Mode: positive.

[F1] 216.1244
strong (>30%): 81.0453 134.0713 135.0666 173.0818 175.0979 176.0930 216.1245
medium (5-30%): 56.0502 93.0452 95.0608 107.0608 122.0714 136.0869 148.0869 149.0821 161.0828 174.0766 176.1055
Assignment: The ion is C11H14N5+. A better scan would help confirm this. RT = 5.2 min.
Peak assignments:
  56.0502: C3H6N+ (C8H8N4 lost)
  81.0453: C4H5N2+ (C7H9N3 lost)
  93.0452: C5H5N2+ (C6H9N3 lost)
  95.0608: C5H7N2+ (C6H7N3 lost)
  107.0608: C6H7N2+ (C5H7N3 lost)
  122.0714: C6H8N3+ (C5H6N2 lost)
  134.0713: C7H8N3+ (C4H6N2 lost)
  135.0666: C6H7N4+ (C5H7N lost)
  136.0869: C7H10N3+ (C4H4N2 lost)
  148.0869: C8H10N3+ (C3H4N2 lost)
  149.0821: C7H9N4+ (C4H5N lost)
  161.0828: C8H9N4+ (C3H5N lost)
  173.0818: C9H9N4+ (C2H5N lost)
  175.0979: C9H11N4+ (C2H3N lost)
  176.0930: C8H10N5+ (C3H4 lost)
  176.1055: C9H12N4+•
  216.1245: precursor

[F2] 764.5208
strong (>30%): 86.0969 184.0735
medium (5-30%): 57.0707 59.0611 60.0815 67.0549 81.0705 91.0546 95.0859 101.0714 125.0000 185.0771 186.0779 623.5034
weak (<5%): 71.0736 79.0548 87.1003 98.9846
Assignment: Best ion formula, uncertain: C43H75NO8P+. RT = 5.2 min.
Peak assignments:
  57.0707: C4H9+
  60.0815: C3H10N+
  67.0549: C5H7+
  79.0548: C6H7+
  81.0705: C6H9+
  86.0969: C5H12N+
  91.0546: C7H7+
  95.0859: C7H11+
  125.0000: C2H6O4P+
  184.0735: C5H15NO4P+

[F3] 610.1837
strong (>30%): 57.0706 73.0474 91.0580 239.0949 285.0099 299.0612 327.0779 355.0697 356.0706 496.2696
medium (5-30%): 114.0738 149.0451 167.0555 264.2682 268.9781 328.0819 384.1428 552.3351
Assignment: Reads as siloxane background ion. RT = 5.2 min

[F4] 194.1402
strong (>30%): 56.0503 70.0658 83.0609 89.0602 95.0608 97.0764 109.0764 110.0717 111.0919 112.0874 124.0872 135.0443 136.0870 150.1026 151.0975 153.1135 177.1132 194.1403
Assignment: Best ion formula, uncertain: C9H16N5+. RT = 5.2 min.
Peak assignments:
  56.0503: C3H6N+ (C6H10N4 lost)
  70.0658: C4H8N+ (C5H8N4 lost)
  83.0609: C4H7N2+ (C5H9N3 lost)
  95.0608: C5H7N2+ (C4H9N3 lost)
  97.0764: C5H9N2+ (C4H7N3 lost)
  109.0764: C6H9N2+ (C3H7N3 lost)
  110.0717: C5H8N3+ (C4H8N2 lost)
  111.0919: C6H11N2+ (C3H5N3 lost)
  112.0874: C5H10N3+ (C4H6N2 lost)
  124.0872: C6H10N3+ (C3H6N2 lost)
  136.0870: C7H10N3+ (C2H6N2 lost)
  150.1026: C8H12N3+ (CH4N2 lost)
  151.0975: C7H11N4+ (C2H5N lost)
  153.1135: C7H13N4+ (C2H3N lost)
  194.1403: precursor

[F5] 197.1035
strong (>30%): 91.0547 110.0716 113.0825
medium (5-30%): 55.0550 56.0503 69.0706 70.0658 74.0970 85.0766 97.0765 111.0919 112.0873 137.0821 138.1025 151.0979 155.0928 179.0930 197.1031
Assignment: C8H13N4O2+; most likely C8H12N4O2 as [M+H]+. No structure assigned. A better scan would help confirm this. RT = 5.2 min.
Peak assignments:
  55.0550: C4H7+ (C4H6N4O2 lost)
  56.0503: C3H6N+ (C5H7N3O2 lost)
  69.0706: C5H9+ (C3H4N4O2 lost)
  70.0658: C4H8N+ (C4H5N3O2 lost)
  85.0766: C4H9N2+ (C4H4N2O2 lost)
  97.0765: C5H9N2+ (C3H4N2O2 lost)
  110.0716: C5H8N3+ (C3H5NO2 lost)
  111.0919: C6H11N2+ (C2H2N2O2 lost)
  112.0873: C5H10N3+ (C3H3NO2 lost)
  113.0825: C4H9N4+ (C4H4O2 lost)
  137.0821: C6H9N4+ (C2H4O2 lost)
  138.1025: C7H12N3+ (CHNO2 lost)
  151.0979: C7H11N4+ (CH2O2 lost)
  155.0928: C6H11N4O+ (C2H2O lost)
  179.0930: C8H11N4O+ (H2O lost)
  197.1031: precursor

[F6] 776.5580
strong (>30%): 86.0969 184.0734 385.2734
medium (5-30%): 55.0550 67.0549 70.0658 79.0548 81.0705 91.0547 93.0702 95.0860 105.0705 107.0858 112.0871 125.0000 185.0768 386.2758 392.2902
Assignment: Best ion formula, uncertain: C45H79NO7P+. RT = 5.2 min.
Peak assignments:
  55.0550: C4H7+
  67.0549: C5H7+
  70.0658: C4H8N+
  79.0548: C6H7+
  81.0705: C6H9+
  86.0969: C5H12N+
  91.0547: C7H7+
  93.0702: C7H9+
  95.0860: C7H11+
  105.0705: C8H9+
  107.0858: C8H11+
  125.0000: C2H6O4P+
  184.0734: C5H15NO4P+

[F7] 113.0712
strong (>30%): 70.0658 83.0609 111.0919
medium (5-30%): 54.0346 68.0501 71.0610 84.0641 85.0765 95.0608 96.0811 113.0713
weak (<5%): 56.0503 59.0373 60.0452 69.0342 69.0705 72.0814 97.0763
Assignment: C5H9N2O+; most likely C5H8N2O as [M+H]+. No structure assigned. RT = 5.3 min.
Peak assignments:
  54.0346: C3H4N+ (C2H5NO lost)
  56.0503: C3H6N+ (C2H3NO lost)
  68.0501: C4H6N+ (CH3NO lost)
  70.0658: C4H8N+ (HNCO lost)
  71.0610: C3H7N2+ (C2H2O lost)
  83.0609: C4H7N2+ (CH2O lost)
  85.0765: C4H9N2+ (CO lost)
  95.0608: C5H7N2+ (H2O lost)
  113.0713: precursor
Candidates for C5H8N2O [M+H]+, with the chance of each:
  2H-pyrimidin-1-ylmethanol, OCN1C=CC=NC1, p=0.05
  3-(2-oxoethylamino)propanenitrile, N#CCCNCC=O, p=0.05
  something else, p=0.90

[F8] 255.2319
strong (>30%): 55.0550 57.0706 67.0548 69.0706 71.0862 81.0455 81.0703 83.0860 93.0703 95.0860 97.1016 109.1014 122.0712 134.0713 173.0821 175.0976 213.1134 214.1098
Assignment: C16H31O2+; most likely C16H30O2 as [M+H]+. No structure assigned. RT = 5.3 min.
Peak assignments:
  55.0550: C4H7+
  57.0706: C4H9+ (C12H22O2 lost)
  67.0548: C5H7+ (C11H24O2 lost)
  69.0706: C5H9+ (C11H22O2 lost)
  71.0862: C5H11+ (C11H20O2 lost)
  81.0703: C6H9+ (C10H22O2 lost)
  83.0860: C6H11+ (C10H20O2 lost)
  93.0703: C7H9+ (C9H22O2 lost)
  95.0860: C7H11+ (C9H20O2 lost)
  97.1016: C7H13+ (C9H18O2 lost)
  109.1014: C8H13+ (C8H18O2 lost)

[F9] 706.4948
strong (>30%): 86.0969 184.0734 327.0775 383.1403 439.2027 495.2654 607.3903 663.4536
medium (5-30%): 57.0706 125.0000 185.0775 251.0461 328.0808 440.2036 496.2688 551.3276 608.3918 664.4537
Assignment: Fragments with one fitting formula: 86.0969 C5H12N+, 57.0706 C4H9+. RT = 5.3 min

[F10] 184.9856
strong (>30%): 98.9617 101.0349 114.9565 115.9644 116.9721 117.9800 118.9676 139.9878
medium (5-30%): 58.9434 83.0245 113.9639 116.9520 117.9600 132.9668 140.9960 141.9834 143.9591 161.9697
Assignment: Reads as inorganic or metal-containing ion. RT = 5.3 min

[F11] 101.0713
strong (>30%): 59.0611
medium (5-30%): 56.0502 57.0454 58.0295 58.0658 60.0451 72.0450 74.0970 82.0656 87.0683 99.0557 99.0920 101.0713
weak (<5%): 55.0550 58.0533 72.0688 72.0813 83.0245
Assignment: C4H9N2O+; most likely C4H8N2O as [M+H]+. No structure assigned. RT = 5.3 min.
Peak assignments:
  56.0502: C3H6N+ (CH3NO lost)
  57.0454: C2H5N2+ (C2H4O lost)
  58.0295: C2H4NO+ (C2H5N lost)
  58.0658: C3H8N+ (HNCO lost)
  59.0611: C2H7N2+ (C2H2O lost)
  60.0451: C2H6NO+ (C2H3N lost)
  72.0450: C3H6NO+ (CH3N lost)
  101.0713: precursor

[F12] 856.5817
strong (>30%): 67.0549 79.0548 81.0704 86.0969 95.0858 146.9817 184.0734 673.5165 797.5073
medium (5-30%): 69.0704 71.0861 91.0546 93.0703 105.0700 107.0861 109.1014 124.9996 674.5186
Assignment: C48H84NNaO8P+; most likely C48H84NO8P as [M+Na]+. No structure assigned. Class: Glycerophospholipids. A better scan would help confirm this. RT = 5.3 min.
Peak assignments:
  67.0549: C5H7+
  69.0704: C5H9+
  71.0861: C5H11+
  79.0548: C6H7+
  81.0704: C6H9+
  86.0969: C5H12N+
  91.0546: C7H7+
  93.0703: C7H9+
  95.0858: C7H11+
  105.0700: C8H9+
  107.0861: C8H11+
  109.1014: C8H13+
  146.9817: C2H5NaO4P+

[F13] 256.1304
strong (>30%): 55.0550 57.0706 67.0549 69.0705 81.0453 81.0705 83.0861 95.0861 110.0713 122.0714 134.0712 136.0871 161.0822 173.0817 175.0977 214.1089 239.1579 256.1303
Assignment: Fragments with one fitting formula: 136.0871 C7H10N3+, 134.0712 C7H8N3+, 122.0714 C6H8N3+, 110.0713 C5H8N3+, 95.0861 C7H11+, 83.0861 C6H11+, 81.0705 C6H9+, 81.0453 C4H5N2+, 69.0705 C5H9+, 67.0549 C5H7+, 57.0706 C4H9+, 55.0550 C4H7+. RT = 5.3 min

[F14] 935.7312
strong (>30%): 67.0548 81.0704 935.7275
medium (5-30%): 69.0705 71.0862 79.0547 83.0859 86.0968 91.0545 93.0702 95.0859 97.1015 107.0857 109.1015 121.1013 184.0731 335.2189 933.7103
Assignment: Fragments with one fitting formula: 121.1013 C9H13+, 109.1015 C8H13+, 107.0857 C8H11+, 97.1015 C7H13+, 95.0859 C7H11+, 93.0702 C7H9+, 91.0545 C7H7+, 86.0968 C5H12N+, 83.0859 C6H11+, 81.0704 C6H9+, 79.0547 C6H7+, 71.0862 C5H11+, 69.0705 C5H9+, 67.0548 C5H7+. RT = 5.3 min

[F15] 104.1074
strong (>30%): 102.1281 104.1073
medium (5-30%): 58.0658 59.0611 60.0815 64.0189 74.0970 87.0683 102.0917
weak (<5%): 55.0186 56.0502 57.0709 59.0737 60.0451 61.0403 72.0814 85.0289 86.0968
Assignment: Best ion formula, uncertain: C5H14NO+. RT = 5.3 min

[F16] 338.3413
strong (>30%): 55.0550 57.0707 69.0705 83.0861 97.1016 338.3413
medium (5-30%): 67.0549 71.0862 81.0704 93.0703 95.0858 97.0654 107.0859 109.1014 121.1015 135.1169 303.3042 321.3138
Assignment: C22H44NO+; most likely C22H43NO as [M+H]+. No structure assigned. Class: Fatty Acyls. RT = 5.3 min.
Peak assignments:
  55.0550: C4H7+
  57.0707: C4H9+
  67.0549: C5H7+
  69.0705: C5H9+
  71.0862: C5H11+
  81.0704: C6H9+
  83.0861: C6H11+
  93.0703: C7H9+
  95.0858: C7H11+
  97.0654: C6H9O+
  97.1016: C7H13+
  107.0859: C8H11+
  109.1014: C8H13+
  121.1015: C9H13+
  135.1169: C10H15+
  303.3042: C22H39+ (H2O + NH3 lost)
  338.3413: precursor

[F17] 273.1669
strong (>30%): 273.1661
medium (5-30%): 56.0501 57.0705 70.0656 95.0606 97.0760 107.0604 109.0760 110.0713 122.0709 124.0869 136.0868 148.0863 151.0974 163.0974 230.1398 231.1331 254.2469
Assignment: Fragments with one fitting formula: 136.0868 C7H10N3+, 124.0869 C6H10N3+, 122.0709 C6H8N3+, 110.0713 C5H8N3+, 109.0760 C6H9N2+, 107.0604 C6H7N2+, 97.0760 C5H9N2+, 95.0606 C5H7N2+, 70.0656 C4H8N+, 57.0705 C4H9+, 56.0501 C3H6N+. RT = 5.4 min

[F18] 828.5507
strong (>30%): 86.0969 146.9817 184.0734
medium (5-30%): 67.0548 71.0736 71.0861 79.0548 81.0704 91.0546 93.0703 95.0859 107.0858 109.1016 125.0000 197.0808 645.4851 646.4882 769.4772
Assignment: Best ion formula, uncertain: C46H80NNaO8P+. RT = 5.4 min.
Peak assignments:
  67.0548: C5H7+
  71.0861: C5H11+
  79.0548: C6H7+
  81.0704: C6H9+
  86.0969: C5H12N+
  91.0546: C7H7+
  93.0703: C7H9+
  95.0859: C7H11+
  107.0858: C8H11+
  109.1016: C8H13+
  146.9817: C2H5NaO4P+
  197.0808: C10H13O4+
  769.4772: C43H71NaO8P+ (C3H9N lost)

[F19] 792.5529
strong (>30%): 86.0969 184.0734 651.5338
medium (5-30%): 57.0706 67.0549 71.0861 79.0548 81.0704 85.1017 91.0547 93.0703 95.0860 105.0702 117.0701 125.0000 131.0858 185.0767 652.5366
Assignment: Best ion formula, uncertain: C45H79NO8P+. Class: Glycerophospholipids. RT = 5.4 min.
Peak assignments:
  57.0706: C4H9+
  67.0549: C5H7+
  71.0861: C5H11+
  79.0548: C6H7+
  81.0704: C6H9+
  85.1017: C6H13+
  86.0969: C5H12N+
  91.0547: C7H7+
  93.0703: C7H9+
  95.0860: C7H11+
  105.0702: C8H9+
  117.0701: C9H9+
  125.0000: C2H6O4P+
  131.0858: C10H11+
  184.0734: C5H15NO4P+

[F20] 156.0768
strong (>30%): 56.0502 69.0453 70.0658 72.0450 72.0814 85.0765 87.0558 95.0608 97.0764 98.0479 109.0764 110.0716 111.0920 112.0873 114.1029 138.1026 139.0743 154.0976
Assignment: [M+H]+ of C6H9N3O2; best candidate, uncertain: histidine, NC(Cc1c[nH]cn1)C(=O)O. RT = 5.4 min.
Peak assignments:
  56.0502: C3H6N+ (C3H4N2O2 lost)
  69.0453: C3H5N2+ (C3H5NO2 lost)
  70.0658: C4H8N+ (C2H2N2O2 lost)
  72.0450: C3H6NO+ (C3H4N2O lost)
  72.0814: C4H10N+ (C2N2O2 lost)
  85.0765: C4H9N2+ (C2HNO2 lost)
  87.0558: C3H7N2O+ (C3H3NO lost)
  95.0608: C5H7N2+ (CH3NO2 lost)
  97.0764: C5H9N2+ (CHNO2 lost)
  110.0716: C5H8N3+ (CH2O2 lost)
  112.0873: C5H10N3+ (CO2 lost)
  139.0743: C6H9N3O+•
Candidates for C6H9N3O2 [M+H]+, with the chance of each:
  histidine, NC(Cc1c[nH]cn1)C(=O)O, p=0.54
  something else, p=0.46

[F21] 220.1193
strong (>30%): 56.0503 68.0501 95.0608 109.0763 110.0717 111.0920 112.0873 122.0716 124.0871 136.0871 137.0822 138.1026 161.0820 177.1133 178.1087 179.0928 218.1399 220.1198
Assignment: Best ion formula, uncertain: C10H14N5O+. RT = 5.4 min.
Peak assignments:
  56.0503: C3H6N+ (C7H8N4O lost)
  68.0501: C4H6N+ (C6H8N4O lost)
  95.0608: C5H7N2+ (C5H7N3O lost)
  109.0763: C6H9N2+ (C4H5N3O lost)
  110.0717: C5H8N3+ (C5H6N2O lost)
  111.0920: C6H11N2+ (C4H3N3O lost)
  112.0873: C5H10N3+ (C5H4N2O lost)
  122.0716: C6H8N3+ (C4H6N2O lost)
  124.0871: C6H10N3+ (C4H4N2O lost)
  136.0871: C7H10N3+ (C3H4N2O lost)
  137.0822: C6H9N4+ (C4H5NO lost)
  138.1026: C7H12N3+ (C3H2N2O lost)
  161.0820: C8H9N4+ (C2H5NO lost)
  178.1087: C8H12N5+ (C2H2O lost)
  179.0928: C8H11N4O+ (C2H3N lost)
  220.1198: precursor

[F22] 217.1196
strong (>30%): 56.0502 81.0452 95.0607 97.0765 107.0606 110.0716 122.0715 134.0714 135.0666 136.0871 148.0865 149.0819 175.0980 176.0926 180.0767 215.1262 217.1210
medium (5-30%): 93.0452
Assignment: Best ion formula, uncertain: C10H13N6+. RT = 5.4 min.
Peak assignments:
  56.0502: C3H6N+ (C7H7N5 lost)
  81.0452: C4H5N2+ (C6H8N4 lost)
  93.0452: C5H5N2+ (C5H8N4 lost)
  95.0607: C5H7N2+ (C5H6N4 lost)
  97.0765: C5H9N2+ (C5H4N4 lost)
  107.0606: C6H7N2+ (C4H6N4 lost)
  110.0716: C5H8N3+ (C5H5N3 lost)
  122.0715: C6H8N3+ (C4H5N3 lost)
  134.0714: C7H8N3+ (C3H5N3 lost)
  135.0666: C6H7N4+ (C4H6N2 lost)
  136.0871: C7H10N3+ (C3H3N3 lost)
  148.0865: C8H10N3+ (C2H3N3 lost)
  149.0819: C7H9N4+ (C3H4N2 lost)
  175.0980: C9H11N4+ (CH2N2 lost)
  217.1210: precursor

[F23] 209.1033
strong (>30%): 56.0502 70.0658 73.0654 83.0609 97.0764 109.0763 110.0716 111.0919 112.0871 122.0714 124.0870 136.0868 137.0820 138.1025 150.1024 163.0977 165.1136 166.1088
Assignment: Best ion formula, uncertain: C9H13N4O2+. A better scan would help confirm this. RT = 5.4 min.
Peak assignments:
  56.0502: C3H6N+ (C6H7N3O2 lost)
  70.0658: C4H8N+ (C5H5N3O2 lost)
  73.0654: C4H9O+ (C5H4N4O lost)
  83.0609: C4H7N2+ (C5H6N2O2 lost)
  97.0764: C5H9N2+ (C4H4N2O2 lost)
  109.0763: C6H9N2+ (C3H4N2O2 lost)
  110.0716: C5H8N3+ (C4H5NO2 lost)
  111.0919: C6H11N2+ (C3H2N2O2 lost)
  112.0871: C5H10N3+ (C4H3NO2 lost)
  122.0714: C6H8N3+ (C3H5NO2 lost)
  124.0870: C6H10N3+ (C3H3NO2 lost)
  136.0868: C7H10N3+ (C2H3NO2 lost)
  137.0820: C6H9N4+ (C3H4O2 lost)
  138.1025: C7H12N3+ (C2HNO2 lost)
  150.1024: C8H12N3+ (CHNO2 lost)
  163.0977: C8H11N4+ (CH2O2 lost)
  165.1136: C8H13N4+ (CO2 lost)

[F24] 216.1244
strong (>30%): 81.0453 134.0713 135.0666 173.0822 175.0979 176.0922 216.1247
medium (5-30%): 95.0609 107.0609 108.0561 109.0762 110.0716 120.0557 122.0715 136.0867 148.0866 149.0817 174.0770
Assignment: The ion is C11H14N5+. A better scan would help confirm this. RT = 5.4 min.
Peak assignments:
  81.0453: C4H5N2+ (C7H9N3 lost)
  95.0609: C5H7N2+ (C6H7N3 lost)
  107.0609: C6H7N2+ (C5H7N3 lost)
  108.0561: C5H6N3+ (C6H8N2 lost)
  109.0762: C6H9N2+ (C5H5N3 lost)
  110.0716: C5H8N3+ (C6H6N2 lost)
  120.0557: C6H6N3+ (C5H8N2 lost)
  122.0715: C6H8N3+ (C5H6N2 lost)
  134.0713: C7H8N3+ (C4H6N2 lost)
  135.0666: C6H7N4+ (C5H7N lost)
  136.0867: C7H10N3+ (C4H4N2 lost)
  148.0866: C8H10N3+ (C3H4N2 lost)
  149.0817: C7H9N4+ (C4H5N lost)
  173.0822: C9H9N4+ (C2H5N lost)
  174.0770: C8H8N5+ (C3H6 lost)
  175.0979: C9H11N4+ (C2H3N lost)
  216.1247: precursor

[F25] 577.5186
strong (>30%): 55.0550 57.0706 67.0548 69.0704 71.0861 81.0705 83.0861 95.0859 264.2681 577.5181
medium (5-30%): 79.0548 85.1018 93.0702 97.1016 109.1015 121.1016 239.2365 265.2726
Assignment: Best ion formula, uncertain: C37H69O4+. RT = 5.5 min.
Peak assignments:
  55.0550: C4H7+
  57.0706: C4H9+
  67.0548: C5H7+
  69.0704: C5H9+
  71.0861: C5H11+
  79.0548: C6H7+
  81.0705: C6H9+
  83.0861: C6H11+
  85.1018: C6H13+
  93.0702: C7H9+
  95.0859: C7H11+
  97.1016: C7H13+
  109.1015: C8H13+
  121.1016: C9H13+
  577.5181: precursor

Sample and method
Species: Mus musculus
Mass spectrometer: Q Exactive
Latitude and longitude as deposited: 35.19 N, 97.44 W
Material: heart slices
Method: C8 column, positive mode, Q Exactive
Extract: aqueous only, no organic extraction
Title: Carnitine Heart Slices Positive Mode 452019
